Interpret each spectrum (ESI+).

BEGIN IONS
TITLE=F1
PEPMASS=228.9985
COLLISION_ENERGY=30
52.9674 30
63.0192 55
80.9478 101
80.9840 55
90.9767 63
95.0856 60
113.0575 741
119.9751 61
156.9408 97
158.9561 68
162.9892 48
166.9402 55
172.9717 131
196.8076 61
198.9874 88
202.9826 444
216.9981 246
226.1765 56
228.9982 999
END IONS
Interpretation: Reads as inorganic or metal-containing ion. (p = 0.80).

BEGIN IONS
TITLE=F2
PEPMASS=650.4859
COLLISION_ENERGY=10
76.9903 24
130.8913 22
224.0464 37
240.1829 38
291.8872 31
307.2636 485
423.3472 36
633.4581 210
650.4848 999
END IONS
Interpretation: Ion C34H68NO10+, likely [M+NH4]+ of C34H64O10; structure open. A better scan would help confirm this. (p = 0.75).
Chance of each structure for C34H64O10 [M+NH4]+: CCCCCC=CCC=CCCCCCCCC(=O)OCCOCCOCCOCCOCCOCCOCCOCCO (in silico) (0.14) | something else (0.86)

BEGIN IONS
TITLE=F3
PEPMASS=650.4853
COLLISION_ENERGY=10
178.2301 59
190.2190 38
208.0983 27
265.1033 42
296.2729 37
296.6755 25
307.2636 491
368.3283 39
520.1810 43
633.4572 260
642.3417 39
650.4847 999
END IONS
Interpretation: Ion C34H68NO10+, likely [M+NH4]+ of C34H64O10; structure open. A better scan would help confirm this. (p = 0.75).
Chance of each structure for C34H64O10 [M+NH4]+: CCCCCC=CCC=CCCCCCCCC(=O)OCCOCCOCCOCCOCCOCCOCCOCCO (in silico) (0.14) | something else (0.86)

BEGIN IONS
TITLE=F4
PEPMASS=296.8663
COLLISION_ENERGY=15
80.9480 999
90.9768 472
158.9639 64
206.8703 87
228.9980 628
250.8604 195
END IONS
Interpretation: Reads as inorganic or metal-containing ion. (p = 0.80).

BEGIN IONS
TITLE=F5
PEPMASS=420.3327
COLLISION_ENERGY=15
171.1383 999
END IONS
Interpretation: Tentatively Triethylene glycol bis(2-ethylhexanoate), CCCCC(CC)C(=O)OCCOCCOCCOC(=O)C(CC)CCCC (C22H42O6, [M+NH4]+). A better scan would help confirm this. (p = 0.52).
Chance of each structure for C22H42O6 [M+NH4]+: Triethylene glycol bis(2-ethylhexanoate), CCCCC(CC)C(=O)OCCOCCOCCOC(=O)C(CC)CCCC (0.52) | 2-[2-(2-octanoyloxyethoxy)ethoxy]ethyl octanoate, CCCCCCCC(=O)OCCOCCOCCOC(=O)CCCCCCC (0.04) | something else (0.44)

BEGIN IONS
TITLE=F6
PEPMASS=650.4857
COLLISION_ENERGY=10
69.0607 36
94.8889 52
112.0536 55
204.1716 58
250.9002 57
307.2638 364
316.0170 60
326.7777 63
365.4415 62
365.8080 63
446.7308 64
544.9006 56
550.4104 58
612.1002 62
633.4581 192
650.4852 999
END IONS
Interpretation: Mass differences fit NH3 to 633.4581. Ion C34H68NO10+, likely [M+NH4]+ of C34H64O10; structure open. A better scan would help confirm this. (p = 0.75).
Chance of each structure for C34H64O10 [M+NH4]+: CCCCCC=CCC=CCCCCCCCC(=O)OCCOCCOCCOCCOCCOCCOCCOCCO (in silico) (0.14) | something else (0.86)

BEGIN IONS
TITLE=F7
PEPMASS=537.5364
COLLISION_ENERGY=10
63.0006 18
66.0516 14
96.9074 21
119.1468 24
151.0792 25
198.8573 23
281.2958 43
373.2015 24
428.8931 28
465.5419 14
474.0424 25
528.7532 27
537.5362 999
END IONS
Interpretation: Ion formula probably C34H69N2O2+.

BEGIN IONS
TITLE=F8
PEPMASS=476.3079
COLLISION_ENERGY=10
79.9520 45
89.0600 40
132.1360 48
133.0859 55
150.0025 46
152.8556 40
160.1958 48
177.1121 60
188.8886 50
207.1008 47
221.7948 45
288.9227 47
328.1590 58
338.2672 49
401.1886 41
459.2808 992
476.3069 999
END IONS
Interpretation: Mass differences fit NH3 to 459.2808. [M+NH4]+ of C20H42O11, probably decaethylene glycol, OCCOCCOCCOCCOCCOCCOCCOCCOCCOCCO. Class: Organooxygen compounds. A better scan would help confirm this. (p = 0.78).
Chance of each structure for C20H42O11 [M+NH4]+: decaethylene glycol, OCCOCCOCCOCCOCCOCCOCCOCCOCCOCCO (0.78) | something else (0.22)

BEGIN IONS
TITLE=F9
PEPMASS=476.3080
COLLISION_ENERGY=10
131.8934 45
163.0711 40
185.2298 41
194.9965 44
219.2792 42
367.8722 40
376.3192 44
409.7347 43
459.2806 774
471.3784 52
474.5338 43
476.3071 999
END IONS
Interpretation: Mass differences fit NH3 to 459.2806. [M+NH4]+ of C20H42O11, probably decaethylene glycol, OCCOCCOCCOCCOCCOCCOCCOCCOCCOCCO. Class: Organooxygen compounds. A better scan would help confirm this. (p = 0.78).
Chance of each structure for C20H42O11 [M+NH4]+: decaethylene glycol, OCCOCCOCCOCCOCCOCCOCCOCCOCCOCCO (0.78) | something else (0.22)

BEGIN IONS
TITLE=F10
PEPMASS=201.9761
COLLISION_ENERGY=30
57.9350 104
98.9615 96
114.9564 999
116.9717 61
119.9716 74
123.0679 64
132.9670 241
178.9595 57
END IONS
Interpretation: Reads as inorganic or metal-containing ion. (p = 0.80).

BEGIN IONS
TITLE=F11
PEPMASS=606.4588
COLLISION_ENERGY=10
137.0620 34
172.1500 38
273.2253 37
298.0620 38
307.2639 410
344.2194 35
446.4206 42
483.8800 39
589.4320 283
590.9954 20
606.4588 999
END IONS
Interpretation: Mass differences fit NH3 to 589.4320. Ion C32H64NO9+, likely [M+NH4]+ of C32H60O9; structure open. A better scan would help confirm this. (p = 0.77).
Chance of each structure for C32H60O9 [M+NH4]+: CCCCCC=CCC=CCCCCCCCC(=O)OCCOCCOCCOCCOCCOCCOCCO (in silico) (0.15) | something else (0.85)

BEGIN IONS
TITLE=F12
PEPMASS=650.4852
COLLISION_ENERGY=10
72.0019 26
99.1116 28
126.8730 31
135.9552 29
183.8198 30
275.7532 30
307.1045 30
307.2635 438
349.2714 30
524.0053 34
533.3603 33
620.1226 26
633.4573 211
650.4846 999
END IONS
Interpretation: Ion C34H68NO10+, likely [M+NH4]+ of C34H64O10; structure open. A better scan would help confirm this. (p = 0.75).
Chance of each structure for C34H64O10 [M+NH4]+: CCCCCC=CCC=CCCCCCCCC(=O)OCCOCCOCCOCCOCCOCCOCCOCCO (in silico) (0.14) | something else (0.86)

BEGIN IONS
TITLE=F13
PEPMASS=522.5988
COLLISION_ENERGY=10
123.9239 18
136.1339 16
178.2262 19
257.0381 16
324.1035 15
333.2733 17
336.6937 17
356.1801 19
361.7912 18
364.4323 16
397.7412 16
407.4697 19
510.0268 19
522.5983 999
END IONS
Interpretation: Ion formula probably C36H76N+. A better scan would help confirm this.

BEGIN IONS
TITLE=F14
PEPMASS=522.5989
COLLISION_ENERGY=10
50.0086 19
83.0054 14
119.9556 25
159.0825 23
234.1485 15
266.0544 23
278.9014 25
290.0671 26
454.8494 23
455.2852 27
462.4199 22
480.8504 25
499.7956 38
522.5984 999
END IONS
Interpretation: Ion formula probably C36H76N+. A better scan would help confirm this.

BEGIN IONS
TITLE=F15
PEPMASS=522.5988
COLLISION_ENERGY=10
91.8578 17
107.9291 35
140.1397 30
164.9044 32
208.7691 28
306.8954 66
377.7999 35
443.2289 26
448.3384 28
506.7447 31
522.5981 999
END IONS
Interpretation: Reads as inorganic or metal-containing ion. (p = 0.65).

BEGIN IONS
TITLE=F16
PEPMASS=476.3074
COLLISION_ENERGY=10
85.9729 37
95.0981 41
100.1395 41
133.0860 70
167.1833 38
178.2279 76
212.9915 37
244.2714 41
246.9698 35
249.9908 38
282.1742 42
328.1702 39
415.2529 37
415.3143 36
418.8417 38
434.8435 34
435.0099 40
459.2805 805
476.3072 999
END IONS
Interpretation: Mass differences fit NH3 to 459.2805. [M+NH4]+ of C20H42O11, probably decaethylene glycol, OCCOCCOCCOCCOCCOCCOCCOCCOCCOCCO. Class: Organooxygen compounds. A better scan would help confirm this. (p = 0.78).
Chance of each structure for C20H42O11 [M+NH4]+: decaethylene glycol, OCCOCCOCCOCCOCCOCCOCCOCCOCCOCCO (0.78) | something else (0.22)

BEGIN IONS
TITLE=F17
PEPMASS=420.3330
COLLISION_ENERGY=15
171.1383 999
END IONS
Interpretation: Ion formula probably C22H46NO6+. (p = 0.81).
Chance of each structure for C22H42O6 [M+NH4]+: Triethylene glycol bis(2-ethylhexanoate), CCCCC(CC)C(=O)OCCOCCOCCOC(=O)C(CC)CCCC (0.10) | something else (0.90)

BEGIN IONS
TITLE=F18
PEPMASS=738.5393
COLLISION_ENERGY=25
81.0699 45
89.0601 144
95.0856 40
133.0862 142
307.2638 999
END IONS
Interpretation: Fragment formulas: 307.2638 C20H35O2+, 133.0862 C6H13O3+, 95.0856 C7H11+, 89.0601 C4H9O2+, 81.0699 C6H9+. Tentatively CCCCCC=CCC=CCCCCCCCC(=O)OCCOCCOCCOCCOCCOCCOCCOCCOCCOCCO or a related isomer (C38H72O12, [M+NH4]+). Class: Fatty Acyls. (p = 0.69).
Chance of each structure for C38H72O12 [M+NH4]+: CCCCCC=CCC=CCCCCCCCC(=O)OCCOCCOCCOCCOCCOCCOCCOCCOCCOCCO (0.69) | something else (0.31)

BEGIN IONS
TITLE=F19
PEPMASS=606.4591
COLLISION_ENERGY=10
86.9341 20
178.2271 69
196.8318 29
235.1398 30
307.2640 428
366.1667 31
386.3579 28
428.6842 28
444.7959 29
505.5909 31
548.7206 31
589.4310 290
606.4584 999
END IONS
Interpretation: Ion C32H64NO9+, likely [M+NH4]+ of C32H60O9; structure open. A better scan would help confirm this. (p = 0.77).
Chance of each structure for C32H60O9 [M+NH4]+: CCCCCC=CCC=CCCCCCCCC(=O)OCCOCCOCCOCCOCCOCCOCCO (in silico) (0.15) | something else (0.85)

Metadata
Study organism: Homo sapiens
Dataset: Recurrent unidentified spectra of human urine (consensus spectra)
